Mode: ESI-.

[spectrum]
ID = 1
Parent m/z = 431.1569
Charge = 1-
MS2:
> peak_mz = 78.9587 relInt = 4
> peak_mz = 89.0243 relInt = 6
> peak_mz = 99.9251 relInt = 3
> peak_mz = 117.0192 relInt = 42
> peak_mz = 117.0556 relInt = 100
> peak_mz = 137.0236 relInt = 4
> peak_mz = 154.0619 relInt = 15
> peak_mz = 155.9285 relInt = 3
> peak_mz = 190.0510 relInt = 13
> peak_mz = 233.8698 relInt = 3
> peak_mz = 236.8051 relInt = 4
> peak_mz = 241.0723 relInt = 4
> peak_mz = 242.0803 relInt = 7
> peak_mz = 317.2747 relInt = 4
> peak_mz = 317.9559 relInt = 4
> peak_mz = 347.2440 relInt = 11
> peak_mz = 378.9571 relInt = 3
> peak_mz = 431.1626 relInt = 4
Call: Ion C19H27O11-, likely [M+HCOO]- of C18H26O9; structure open. Retention 47 s. Energy setting: 30.
Fragment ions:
  241.0723: C11H13O6- loss of C8H14O5
  117.0556: C5H9O3-
  117.0192: C4H5O4-
  89.0243: C3H5O3-
Possible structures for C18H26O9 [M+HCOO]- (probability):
  12% CC(C)C(O)C(=O)OCc1ccc(OC2OC(CO)C(O)C(O)C2O)cc1 (in silico)
  88% none of these

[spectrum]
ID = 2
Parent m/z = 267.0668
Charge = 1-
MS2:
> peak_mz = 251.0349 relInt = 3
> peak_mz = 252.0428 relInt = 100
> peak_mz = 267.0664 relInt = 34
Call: [M-H]- of C16H12O4; best candidate, uncertain: Formononetin, COc1ccc(-c2coc3cc(O)ccc3c2=O)cc1. Retention 54 s. Energy setting: 30.
Fragment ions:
  267.0664: precursor
  252.0428: C15H8O4-•
Possible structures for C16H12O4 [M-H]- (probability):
  61% Formononetin, COc1ccc(-c2coc3cc(O)ccc3c2=O)cc1
  8% isoformononetin, COc1ccc2c(=O)c(-c3ccc(O)cc3)coc2c1
  3% 5-Hydroxy-4'-methoxyflavone, COc1ccc(-c2cc(=O)c3c(O)cccc3o2)cc1
  28% none of these

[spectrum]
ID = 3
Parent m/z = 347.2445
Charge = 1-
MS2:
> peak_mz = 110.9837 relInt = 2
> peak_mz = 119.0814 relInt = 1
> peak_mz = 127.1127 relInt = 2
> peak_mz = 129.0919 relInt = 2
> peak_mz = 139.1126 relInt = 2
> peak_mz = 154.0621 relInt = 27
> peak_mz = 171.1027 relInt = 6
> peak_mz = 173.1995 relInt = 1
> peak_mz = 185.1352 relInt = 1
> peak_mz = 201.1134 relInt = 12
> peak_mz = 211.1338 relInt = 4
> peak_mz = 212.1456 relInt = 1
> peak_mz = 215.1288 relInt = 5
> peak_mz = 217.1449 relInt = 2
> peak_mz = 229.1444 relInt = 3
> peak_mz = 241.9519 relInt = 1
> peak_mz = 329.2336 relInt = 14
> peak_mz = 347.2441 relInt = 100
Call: Ion C18H35O6-, likely [M-H]- of C18H36O6; structure open. Retention 51 s. Energy setting: 30.
Fragment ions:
  347.2441: precursor
  329.2336: C18H33O5- loss of H2O
  229.1444: C12H21O4- loss of C6H14O2
  217.1449: C11H21O4- loss of C7H14O2
  215.1288: C11H19O4- loss of C7H16O2
  201.1134: C10H17O4- loss of C8H18O2
  171.1027: C9H15O3- loss of C9H20O3
  139.1126: C9H15O-
  129.0919: C7H13O2-
  127.1127: C8H15O-
Possible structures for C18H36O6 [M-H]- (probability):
  49% 9,10,12,13-Tetrahydroxyoctadecanoic acid, CCCCCC(O)C(O)CC(O)C(O)CCCCCCCC(=O)O
  6% 9,10,11,12-tetrahydroxyoctadecanoic acid, CCCCCCC(O)C(O)C(O)C(O)CCCCCCCC(=O)O
  45% none of these

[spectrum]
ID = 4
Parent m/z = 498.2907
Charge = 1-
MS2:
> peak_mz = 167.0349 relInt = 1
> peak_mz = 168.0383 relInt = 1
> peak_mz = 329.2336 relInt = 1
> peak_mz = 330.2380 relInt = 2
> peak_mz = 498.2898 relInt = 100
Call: Tentative composition C26H44NO6S-. A better scan would help confirm this. Retention 50 s. Energy setting: 30.
Fragment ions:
  498.2898: precursor
  330.2380: C22H34S-•
  329.2336: C18H33O5- loss of C8H11NOS
  167.0349: C8H7O4-
Possible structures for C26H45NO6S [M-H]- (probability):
  24% Taurodeoxycholic acid, CC(CCC(=O)NCCS(=O)(=O)O)C1CCC2C3CCC4CC(O)CCC4(C)C3CC(O)C12C
  3% CC(CCC(=O)NCCS(=O)(=O)O)C1CCC2C1C(C)CC1C2C(O)CC2CC(O)CCC21C
  3% CC(CCC(=O)NCCOS(=O)(=O)O)C1CCC2C3CCC4CC(O)CCC4(C)C3CCC12C
  70% none of these

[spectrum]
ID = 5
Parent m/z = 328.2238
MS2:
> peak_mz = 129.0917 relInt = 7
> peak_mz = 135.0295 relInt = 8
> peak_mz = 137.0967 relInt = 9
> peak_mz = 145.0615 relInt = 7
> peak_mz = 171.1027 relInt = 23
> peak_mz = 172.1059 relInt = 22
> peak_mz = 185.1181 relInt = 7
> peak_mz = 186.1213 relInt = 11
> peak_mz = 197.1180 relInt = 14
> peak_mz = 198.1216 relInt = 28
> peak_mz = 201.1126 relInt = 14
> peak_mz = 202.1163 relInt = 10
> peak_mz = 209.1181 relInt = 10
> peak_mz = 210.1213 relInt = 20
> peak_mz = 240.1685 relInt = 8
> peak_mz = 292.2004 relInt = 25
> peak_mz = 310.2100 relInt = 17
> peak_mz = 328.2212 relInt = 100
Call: The ion is C18H31O5-. What was isolated is the M+1 isotope of that ion. Retention 55 s. Energy setting: 30.

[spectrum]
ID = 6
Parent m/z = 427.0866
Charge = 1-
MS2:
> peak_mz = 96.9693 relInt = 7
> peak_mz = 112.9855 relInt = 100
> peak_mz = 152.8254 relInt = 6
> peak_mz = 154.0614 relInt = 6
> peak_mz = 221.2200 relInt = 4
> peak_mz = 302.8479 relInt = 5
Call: Tentative composition C16H20NaO12-. Another ion of the same compound would help confirm this. Retention 53 s. Energy setting: 30.
Fragment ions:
  112.9855: C2H2NaO4-

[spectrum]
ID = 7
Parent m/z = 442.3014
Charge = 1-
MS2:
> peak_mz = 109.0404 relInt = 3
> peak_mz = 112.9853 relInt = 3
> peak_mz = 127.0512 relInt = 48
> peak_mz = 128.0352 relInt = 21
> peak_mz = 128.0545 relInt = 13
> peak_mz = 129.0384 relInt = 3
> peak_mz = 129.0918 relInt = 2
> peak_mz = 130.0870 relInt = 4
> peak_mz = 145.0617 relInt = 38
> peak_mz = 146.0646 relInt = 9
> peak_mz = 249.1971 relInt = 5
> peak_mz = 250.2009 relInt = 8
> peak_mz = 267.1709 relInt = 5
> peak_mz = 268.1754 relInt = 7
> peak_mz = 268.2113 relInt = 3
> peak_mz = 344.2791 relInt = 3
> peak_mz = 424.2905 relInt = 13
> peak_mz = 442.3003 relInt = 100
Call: Ion C23H41N2O6-, likely [M-H]- of C23H42N2O6; structure open. What was isolated is the M+1 isotope of that ion. Retention 51 s. Energy setting: 30.

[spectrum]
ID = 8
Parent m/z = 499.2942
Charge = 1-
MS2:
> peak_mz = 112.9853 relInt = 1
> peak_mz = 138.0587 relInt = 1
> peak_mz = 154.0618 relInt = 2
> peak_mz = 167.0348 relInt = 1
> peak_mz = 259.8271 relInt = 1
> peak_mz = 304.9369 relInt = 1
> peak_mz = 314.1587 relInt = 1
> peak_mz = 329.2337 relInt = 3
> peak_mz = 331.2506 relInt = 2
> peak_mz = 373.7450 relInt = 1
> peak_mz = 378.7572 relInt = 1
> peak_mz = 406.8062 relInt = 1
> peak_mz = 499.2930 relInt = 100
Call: Tentative composition C26H44NO6S-. What was isolated is the M+1 isotope of that ion. Retention 53 s. Energy setting: 30.

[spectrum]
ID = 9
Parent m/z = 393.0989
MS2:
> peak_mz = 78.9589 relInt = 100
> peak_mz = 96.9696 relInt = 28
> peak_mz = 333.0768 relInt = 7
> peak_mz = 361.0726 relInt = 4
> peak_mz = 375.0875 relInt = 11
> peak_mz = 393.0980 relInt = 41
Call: Ranked ion formulas (unconfirmed): C14H23N2O7P2- 0.09. The spectrum may be mixed. Retention 53 s. Energy setting: 30.

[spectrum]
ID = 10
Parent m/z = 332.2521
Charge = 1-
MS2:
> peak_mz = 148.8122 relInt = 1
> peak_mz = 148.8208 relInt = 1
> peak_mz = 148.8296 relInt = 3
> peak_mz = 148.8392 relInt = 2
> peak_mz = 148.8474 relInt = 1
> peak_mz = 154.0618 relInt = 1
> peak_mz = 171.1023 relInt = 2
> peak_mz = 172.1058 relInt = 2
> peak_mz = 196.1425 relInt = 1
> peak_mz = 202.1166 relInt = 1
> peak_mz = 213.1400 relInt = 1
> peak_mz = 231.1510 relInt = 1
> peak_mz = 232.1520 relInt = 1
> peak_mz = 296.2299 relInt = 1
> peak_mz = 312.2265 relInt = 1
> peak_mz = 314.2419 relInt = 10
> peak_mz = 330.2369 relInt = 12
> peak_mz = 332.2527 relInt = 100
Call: The ion is C18H35O5-. What was isolated is the M+1 isotope of that ion. Retention 53 s. Energy setting: 30.

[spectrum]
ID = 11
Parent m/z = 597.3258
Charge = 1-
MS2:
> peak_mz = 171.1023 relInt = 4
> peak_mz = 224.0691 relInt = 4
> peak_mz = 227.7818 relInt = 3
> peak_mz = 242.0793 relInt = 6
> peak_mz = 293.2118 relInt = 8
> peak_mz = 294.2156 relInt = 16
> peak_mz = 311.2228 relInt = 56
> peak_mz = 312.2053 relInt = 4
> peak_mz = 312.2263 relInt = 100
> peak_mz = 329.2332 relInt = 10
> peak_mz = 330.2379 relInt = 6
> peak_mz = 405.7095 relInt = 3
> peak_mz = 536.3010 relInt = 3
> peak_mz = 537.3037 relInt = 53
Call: Tentative composition C27H51NO11P-. Likely class: Glycerophospholipids. What was isolated is the M+1 isotope of that ion. Retention 51 s. Energy setting: 30.

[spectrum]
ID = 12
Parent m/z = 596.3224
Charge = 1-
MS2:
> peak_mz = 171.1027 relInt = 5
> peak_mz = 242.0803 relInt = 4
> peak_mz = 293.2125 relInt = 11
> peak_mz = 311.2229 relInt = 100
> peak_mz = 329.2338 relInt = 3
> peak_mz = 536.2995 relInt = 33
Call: A weak lead: LPC 18:2;O2, C26H50NO9P, [M+HCOO]-. Retention 49 s. Energy setting: 30.
Fragment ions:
  536.2995: C25H47NO9P- loss of C2H4O2
  311.2229: C18H31O4-
  293.2125: C18H29O3-
  242.0803: C7H17NO6P-
  171.1027: C9H15O3-

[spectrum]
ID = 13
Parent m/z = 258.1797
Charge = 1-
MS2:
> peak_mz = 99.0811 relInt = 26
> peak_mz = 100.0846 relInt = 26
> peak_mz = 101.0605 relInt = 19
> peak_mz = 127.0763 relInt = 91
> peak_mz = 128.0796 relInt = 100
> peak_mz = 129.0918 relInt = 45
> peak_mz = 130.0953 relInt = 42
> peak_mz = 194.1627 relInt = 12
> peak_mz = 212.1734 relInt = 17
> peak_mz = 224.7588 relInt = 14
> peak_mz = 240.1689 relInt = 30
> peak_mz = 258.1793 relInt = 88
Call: The ion is C14H25O4-. What was isolated is the M+1 isotope of that ion. Retention 56 s. Energy setting: 30.

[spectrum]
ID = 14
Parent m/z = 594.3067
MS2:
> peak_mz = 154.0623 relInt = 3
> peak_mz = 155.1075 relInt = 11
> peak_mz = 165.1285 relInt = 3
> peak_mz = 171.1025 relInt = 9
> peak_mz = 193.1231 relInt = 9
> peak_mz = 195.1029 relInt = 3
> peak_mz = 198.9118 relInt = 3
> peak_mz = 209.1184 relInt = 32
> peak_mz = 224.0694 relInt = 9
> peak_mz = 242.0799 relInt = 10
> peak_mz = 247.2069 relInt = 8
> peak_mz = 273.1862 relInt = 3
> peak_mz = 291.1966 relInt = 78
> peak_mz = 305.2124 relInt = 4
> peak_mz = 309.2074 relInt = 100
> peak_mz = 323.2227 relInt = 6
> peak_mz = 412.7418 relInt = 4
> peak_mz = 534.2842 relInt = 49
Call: Tentative composition C27H49NO11P-. Another ion of the same compound would help confirm this. Retention 51 s. Energy setting: 30.
Fragment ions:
  534.2842: C25H45NO9P- loss of C2H4O2
  323.2227: C19H31O4-
  309.2074: C18H29O4-
  305.2124: C19H29O3-
  291.1966: C18H27O3-
  247.2069: C17H27O-
  242.0799: C7H17NO6P-
  224.0694: C7H15NO5P-
  209.1184: C12H17O3-
  193.1231: C12H17O2-
  171.1025: C9H15O3-
  155.1075: C9H15O2-

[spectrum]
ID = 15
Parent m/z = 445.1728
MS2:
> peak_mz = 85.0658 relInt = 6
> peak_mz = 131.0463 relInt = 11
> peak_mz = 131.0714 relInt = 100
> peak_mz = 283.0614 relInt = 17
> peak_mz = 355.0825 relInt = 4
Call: Tentative composition C20H29O11-. Retention 47 s. Energy setting: 30.
Fragment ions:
  131.0714: C6H11O3-
  85.0658: C5H9O-
Possible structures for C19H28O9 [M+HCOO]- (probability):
  14% CCC(C)C(O)C(=O)OCc1ccc(OC2OC(CO)C(O)C(O)C2O)cc1 (in silico)
  86% none of these

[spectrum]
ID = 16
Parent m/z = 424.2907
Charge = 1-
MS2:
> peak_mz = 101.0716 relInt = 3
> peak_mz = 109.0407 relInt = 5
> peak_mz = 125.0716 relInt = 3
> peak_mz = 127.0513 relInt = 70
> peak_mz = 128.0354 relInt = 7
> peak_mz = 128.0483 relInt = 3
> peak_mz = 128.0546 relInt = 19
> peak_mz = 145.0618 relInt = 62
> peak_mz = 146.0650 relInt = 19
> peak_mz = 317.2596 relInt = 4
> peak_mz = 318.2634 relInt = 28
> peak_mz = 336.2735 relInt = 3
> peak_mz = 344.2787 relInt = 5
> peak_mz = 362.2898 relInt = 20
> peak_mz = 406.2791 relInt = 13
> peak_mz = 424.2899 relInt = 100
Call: Ion C23H39N2O5-, likely [M-H]- of C23H40N2O5; structure open. What was isolated is the M+1 isotope of that ion. Retention 54 s. Energy setting: 30.

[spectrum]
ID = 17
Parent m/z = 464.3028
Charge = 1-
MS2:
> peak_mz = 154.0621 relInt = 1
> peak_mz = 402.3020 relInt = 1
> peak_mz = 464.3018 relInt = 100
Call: Tentative composition C26H42NO6-. A better scan would help confirm this. Retention 52 s. Energy setting: 30.

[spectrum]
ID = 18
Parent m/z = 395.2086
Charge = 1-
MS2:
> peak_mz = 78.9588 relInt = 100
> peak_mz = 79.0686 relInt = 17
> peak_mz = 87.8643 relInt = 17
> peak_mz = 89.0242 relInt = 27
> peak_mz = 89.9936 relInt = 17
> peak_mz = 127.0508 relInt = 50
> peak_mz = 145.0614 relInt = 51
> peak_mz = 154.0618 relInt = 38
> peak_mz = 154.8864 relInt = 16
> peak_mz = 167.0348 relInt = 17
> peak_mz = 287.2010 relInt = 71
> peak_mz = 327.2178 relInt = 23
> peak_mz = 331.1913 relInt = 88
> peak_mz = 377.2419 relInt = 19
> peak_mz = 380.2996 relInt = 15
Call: The ion is C21H31O7-. Much of the strong signal is not assigned to this ion. Retention 48 s. Energy setting: 30.

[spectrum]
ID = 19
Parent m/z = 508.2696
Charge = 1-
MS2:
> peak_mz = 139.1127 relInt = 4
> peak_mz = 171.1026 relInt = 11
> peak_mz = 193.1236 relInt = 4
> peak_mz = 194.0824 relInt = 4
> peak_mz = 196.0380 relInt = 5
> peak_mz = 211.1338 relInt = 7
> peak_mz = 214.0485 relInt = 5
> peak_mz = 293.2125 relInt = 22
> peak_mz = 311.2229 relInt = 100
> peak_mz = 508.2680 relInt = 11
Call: A weak lead: LPE 18:2;O2, C23H44NO9P, [M-H]-. Retention 49 s. Energy setting: 30.
Fragment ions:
  508.2680: precursor
  311.2229: C18H31O4- loss of C5H12NO5P
  293.2125: C18H29O3-
  214.0485: C5H13NO6P-
  211.1338: C12H19O3-
  196.0380: C5H11NO5P-
  193.1236: C12H17O2-
  171.1026: C9H15O3-

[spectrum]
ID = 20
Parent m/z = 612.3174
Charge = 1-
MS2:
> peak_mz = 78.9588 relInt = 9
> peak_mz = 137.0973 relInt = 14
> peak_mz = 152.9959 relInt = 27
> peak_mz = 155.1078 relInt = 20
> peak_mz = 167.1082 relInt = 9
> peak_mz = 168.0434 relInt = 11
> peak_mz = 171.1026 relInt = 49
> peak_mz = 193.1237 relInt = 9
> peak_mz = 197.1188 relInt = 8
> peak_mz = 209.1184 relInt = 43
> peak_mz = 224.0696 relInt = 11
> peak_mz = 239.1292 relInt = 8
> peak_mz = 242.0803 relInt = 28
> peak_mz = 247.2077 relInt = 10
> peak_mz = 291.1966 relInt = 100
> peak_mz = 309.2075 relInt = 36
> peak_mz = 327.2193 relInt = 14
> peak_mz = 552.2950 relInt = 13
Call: Ion C27H51NO12P-, likely [M+HCOO]- of C26H50NO10P; structure open. Retention 49 s. Energy setting: 30.
Fragment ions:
  552.2950: C25H47NO10P- loss of C2H4O2
  327.2193: C18H31O5-
  309.2075: C18H29O4-
  291.1966: C18H27O3-
  247.2077: C17H27O-
  242.0803: C7H17NO6P-
  239.1292: C13H19O4-
  224.0696: C7H15NO5P-
  209.1184: C12H17O3-
  197.1188: C11H17O3-
  193.1237: C12H17O2-
  171.1026: C9H15O3-
  168.0434: C4H11NO4P-
  167.1082: C10H15O2-
  155.1078: C9H15O2-
  152.9959: C3H6O5P-
  137.0973: C9H13O-
  78.9588: O3P-

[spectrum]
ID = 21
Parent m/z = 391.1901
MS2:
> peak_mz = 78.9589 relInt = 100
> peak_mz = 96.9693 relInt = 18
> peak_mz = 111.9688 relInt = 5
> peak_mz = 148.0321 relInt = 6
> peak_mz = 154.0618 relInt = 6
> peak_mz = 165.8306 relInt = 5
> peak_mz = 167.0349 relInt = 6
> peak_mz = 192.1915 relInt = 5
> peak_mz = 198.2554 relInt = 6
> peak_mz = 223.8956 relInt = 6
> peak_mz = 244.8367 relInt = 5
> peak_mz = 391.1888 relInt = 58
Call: Tentative composition C18H32O7P-. Retention 49 s. Energy setting: 30.
Fragment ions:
  391.1888: precursor
  167.0349: C8H7O4-
  96.9693: H2O4P-
  78.9589: O3P-

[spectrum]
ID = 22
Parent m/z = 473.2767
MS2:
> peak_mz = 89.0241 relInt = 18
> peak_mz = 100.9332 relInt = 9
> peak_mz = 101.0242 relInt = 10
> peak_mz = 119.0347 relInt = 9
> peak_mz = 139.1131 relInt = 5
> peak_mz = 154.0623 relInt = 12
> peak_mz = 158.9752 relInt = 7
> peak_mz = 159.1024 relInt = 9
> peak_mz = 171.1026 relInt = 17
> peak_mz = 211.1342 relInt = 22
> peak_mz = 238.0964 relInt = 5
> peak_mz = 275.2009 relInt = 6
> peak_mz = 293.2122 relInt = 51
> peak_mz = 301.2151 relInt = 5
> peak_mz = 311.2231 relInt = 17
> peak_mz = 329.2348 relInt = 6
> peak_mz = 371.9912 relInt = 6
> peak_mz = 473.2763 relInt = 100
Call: Tentative composition C24H41O9-. Retention 55 s. Energy setting: 30.
Fragment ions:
  473.2763: precursor
  329.2348: C18H33O5- loss of C6H8O4
  311.2231: C18H31O4- loss of C6H10O5
  293.2122: C18H29O3- loss of C6H12O6
  275.2009: C18H27O2- loss of C6H14O7
  211.1342: C12H19O3-
  171.1026: C9H15O3-
  159.1024: C8H15O3-
  139.1131: C9H15O-
  119.0347: C4H7O4-
  101.0242: C4H5O3-
  89.0241: C3H5O3-

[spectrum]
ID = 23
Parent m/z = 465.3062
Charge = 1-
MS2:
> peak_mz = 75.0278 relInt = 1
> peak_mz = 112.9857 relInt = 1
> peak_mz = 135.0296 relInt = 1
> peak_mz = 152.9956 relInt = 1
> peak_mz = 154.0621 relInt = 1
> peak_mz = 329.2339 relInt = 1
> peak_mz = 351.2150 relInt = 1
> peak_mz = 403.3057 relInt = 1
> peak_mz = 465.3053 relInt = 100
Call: Tentative composition C26H42NO6-. What was isolated is the M+1 isotope of that ion. Retention 53 s. Energy setting: 30.

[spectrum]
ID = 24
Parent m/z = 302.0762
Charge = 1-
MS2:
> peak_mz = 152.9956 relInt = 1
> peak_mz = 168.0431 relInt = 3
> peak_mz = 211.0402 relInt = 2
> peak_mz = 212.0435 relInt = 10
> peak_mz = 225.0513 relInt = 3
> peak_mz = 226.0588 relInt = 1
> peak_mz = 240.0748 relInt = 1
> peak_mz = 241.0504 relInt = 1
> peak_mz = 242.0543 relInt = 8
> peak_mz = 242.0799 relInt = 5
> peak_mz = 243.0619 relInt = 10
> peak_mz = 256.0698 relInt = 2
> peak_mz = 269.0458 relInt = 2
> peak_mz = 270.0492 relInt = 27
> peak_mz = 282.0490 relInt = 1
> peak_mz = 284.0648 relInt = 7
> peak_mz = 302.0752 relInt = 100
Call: The ion is C16H13O6-. What was isolated is the M+1 isotope of that ion. Retention 46 s. Energy setting: 30.

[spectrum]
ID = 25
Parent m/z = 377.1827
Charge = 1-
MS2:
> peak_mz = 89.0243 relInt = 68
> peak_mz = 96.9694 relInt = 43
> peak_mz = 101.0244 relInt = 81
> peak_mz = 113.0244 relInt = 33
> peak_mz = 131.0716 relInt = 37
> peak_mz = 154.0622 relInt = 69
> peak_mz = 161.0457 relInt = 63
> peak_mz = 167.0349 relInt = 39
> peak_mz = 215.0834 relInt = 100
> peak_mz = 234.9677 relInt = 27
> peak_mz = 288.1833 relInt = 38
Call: Ion C17H29O9-, likely [M+HCOO]- of C16H28O7; structure open. A better scan would help confirm this. Retention 47 s. Energy setting: 30.
Fragment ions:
  167.0349: C8H7O4-
  161.0457: C6H9O5-
  131.0716: C6H11O3-
  113.0244: C5H5O3-
  101.0244: C4H5O3-
  89.0243: C3H5O3-

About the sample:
Source: Helicoverpa armigera
Acquired on: Thermo Fusion Tribrid Orbitrap
Medium: artificial diet
Method: negative mode
Treatment: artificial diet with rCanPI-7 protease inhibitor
Material: whole larvae
Time: late response (48 h)
This injection: sample source: Late
Data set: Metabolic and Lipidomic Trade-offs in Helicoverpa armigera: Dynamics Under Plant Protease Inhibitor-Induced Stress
